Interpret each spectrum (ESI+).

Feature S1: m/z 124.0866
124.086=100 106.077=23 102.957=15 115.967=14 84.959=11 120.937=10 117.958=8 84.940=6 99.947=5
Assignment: Best ion formula, uncertain: C6H10N3+. This scan alone may not settle the call. It comes off at 12.2 min.

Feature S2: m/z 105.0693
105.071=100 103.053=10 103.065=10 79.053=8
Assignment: Composition C8H9+; not identified further. This scan alone may not settle the call. It comes off at 12.3 min.

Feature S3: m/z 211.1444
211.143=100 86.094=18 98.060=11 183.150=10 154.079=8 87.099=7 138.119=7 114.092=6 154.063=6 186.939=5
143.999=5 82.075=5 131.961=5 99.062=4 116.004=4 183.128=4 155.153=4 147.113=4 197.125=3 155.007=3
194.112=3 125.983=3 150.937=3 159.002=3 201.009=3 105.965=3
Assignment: Best ion formula, uncertain: C11H19N2O2+. It comes off at 12.5 min.

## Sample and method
Species named by the depositors: Escherichia coli
MS platform: maXis 4G
This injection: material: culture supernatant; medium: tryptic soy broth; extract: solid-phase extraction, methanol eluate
Title: AMG Bloom Attack
Repository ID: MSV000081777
